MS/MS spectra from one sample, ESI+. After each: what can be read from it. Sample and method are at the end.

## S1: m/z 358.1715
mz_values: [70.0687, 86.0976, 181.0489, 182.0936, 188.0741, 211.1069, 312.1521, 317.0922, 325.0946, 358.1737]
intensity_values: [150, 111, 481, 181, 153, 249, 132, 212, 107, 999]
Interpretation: Composition C17H25N3NaO4+; not identified further. This ion alone may not settle the call. tR 11.0 min.

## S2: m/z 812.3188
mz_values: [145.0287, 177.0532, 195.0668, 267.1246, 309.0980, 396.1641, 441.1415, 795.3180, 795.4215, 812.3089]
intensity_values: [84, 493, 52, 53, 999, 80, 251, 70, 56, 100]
label: ["C9H5O2+", null, "C10H11O4+", "C14H19O5+", "C15H17O7+", null, "C20H25O11+", null, null, null]
Interpretation: Ion formula probably C34H54NO21+. Confidence 0.57. tR 11.0 min.

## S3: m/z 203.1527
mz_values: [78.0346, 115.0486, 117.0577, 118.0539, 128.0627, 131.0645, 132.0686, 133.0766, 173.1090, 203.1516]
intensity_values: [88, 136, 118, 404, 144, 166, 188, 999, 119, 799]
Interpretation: Candidate ion formulas, none certain: C13H19N2+ (score 0.29, explains 54%). tR 11.0 min.

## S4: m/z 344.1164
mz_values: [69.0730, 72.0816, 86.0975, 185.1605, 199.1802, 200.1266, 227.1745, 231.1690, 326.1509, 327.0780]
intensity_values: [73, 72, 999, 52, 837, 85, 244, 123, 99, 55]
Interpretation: Small ions: 86.0975 C5H12N+, 72.0816 C4H10N+. Commonly read as 86.0975 (leucine or isoleucine immonium), though other structures fit. tR 11.0 min.

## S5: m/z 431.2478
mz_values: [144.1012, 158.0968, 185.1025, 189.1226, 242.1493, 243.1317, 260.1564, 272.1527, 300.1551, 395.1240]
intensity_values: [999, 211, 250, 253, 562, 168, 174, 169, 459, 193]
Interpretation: Small ions: 158.0968 C11H12N+. tR 11.0 min.

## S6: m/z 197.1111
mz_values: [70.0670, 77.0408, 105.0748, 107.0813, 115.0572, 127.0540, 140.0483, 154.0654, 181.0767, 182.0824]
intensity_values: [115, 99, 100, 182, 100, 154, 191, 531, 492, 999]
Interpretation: Small ions: 107.0813 C3H11N2O2+. tR 11.0 min.

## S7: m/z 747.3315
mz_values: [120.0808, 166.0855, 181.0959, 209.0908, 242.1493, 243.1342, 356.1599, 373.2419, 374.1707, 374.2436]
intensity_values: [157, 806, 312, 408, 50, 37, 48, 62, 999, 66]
label: ["C8H10N+", null, null, null, null, null, null, null, null, "C21H32N3O3+"]
Interpretation: Ion formula probably C38H47N6O10+. This ion alone may not settle the call. Confidence 0.60. tR 11.0 min.

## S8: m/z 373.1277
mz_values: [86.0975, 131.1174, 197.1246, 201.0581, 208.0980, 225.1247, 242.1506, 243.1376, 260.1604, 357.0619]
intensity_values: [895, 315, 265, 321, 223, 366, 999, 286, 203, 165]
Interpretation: Small ions: 86.0975 C5H12N+. Commonly read as 86.0975 (leucine or isoleucine immonium), though other structures fit. tR 11.0 min.

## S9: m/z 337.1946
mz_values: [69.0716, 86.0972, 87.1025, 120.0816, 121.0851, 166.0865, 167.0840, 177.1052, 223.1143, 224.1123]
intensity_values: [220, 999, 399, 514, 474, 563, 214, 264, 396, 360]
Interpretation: [M+H]+ of C17H25N3O4; a weak lead is Ile-Gly-Phe, CCC(C)C(N)C(=O)NCC(=O)NC(Cc1ccccc1)C(=O)O or something close to it. The selected precursor is its M+1 isotope peak. Confidence 0.51. tR 11.0 min.

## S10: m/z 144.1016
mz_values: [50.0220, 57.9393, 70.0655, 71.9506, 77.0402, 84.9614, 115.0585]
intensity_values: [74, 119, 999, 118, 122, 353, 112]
label: [null, null, "C4H8N+ loss of C3H6O2", null, null, null, null]
Interpretation: Ion formula probably C7H14NO2+. This scan alone may not settle the call. Confidence 0.87. tR 11.0 min.

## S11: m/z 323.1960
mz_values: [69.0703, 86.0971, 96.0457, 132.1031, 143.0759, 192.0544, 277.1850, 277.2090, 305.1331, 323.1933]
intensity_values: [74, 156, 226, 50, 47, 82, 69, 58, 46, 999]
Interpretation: Small ions: 132.1031 C6H14NO2+, 96.0457 C5H6NO+, 86.0971 C5H12N+, 69.0703 C5H9+. Commonly read as 86.0971 (leucine or isoleucine immonium), though other structures fit. Candidate ion formulas, none certain: C17H27N2O4+ (score 0.20, explains 48%). tR 11.0 min.

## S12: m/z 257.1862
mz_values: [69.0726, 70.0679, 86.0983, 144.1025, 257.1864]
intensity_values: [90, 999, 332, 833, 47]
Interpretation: Ion C13H25N2O3+, likely [M+H]+ of C13H24N2O3; structure open. Much of the strong signal is not assigned to this ion. tR 11.0 min.

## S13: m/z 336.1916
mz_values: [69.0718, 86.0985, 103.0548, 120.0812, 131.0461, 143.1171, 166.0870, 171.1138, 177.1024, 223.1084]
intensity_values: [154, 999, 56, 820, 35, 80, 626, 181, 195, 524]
label: [null, null, "C8H7+", "C8H10N+", null, null, "C9H12NO2+", "C8H15N2O2+", "C10H13N2O+", "C11H15N2O3+"]
Interpretation: Composition C17H26N3O4+; not identified further. Likely class: Polypeptides. Confidence 1.00. tR 11.0 min.

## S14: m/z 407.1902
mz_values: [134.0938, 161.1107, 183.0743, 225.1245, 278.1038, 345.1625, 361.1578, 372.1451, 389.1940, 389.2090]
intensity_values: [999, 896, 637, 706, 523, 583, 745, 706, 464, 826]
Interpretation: Not annotated. tR 11.0 min.

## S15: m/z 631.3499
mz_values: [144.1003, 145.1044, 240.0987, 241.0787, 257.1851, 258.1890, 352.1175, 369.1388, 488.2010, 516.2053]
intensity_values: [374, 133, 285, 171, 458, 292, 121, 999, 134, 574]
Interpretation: Unknown. tR 11.0 min.

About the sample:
Source given for the study: vinegar
Instrument: Agilent 5977B,  TripleTOF5600
Sample: material: commercial vinegar
Title: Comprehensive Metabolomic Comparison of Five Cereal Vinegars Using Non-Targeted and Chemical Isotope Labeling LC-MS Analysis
Tags: GC-MS, LC-MS
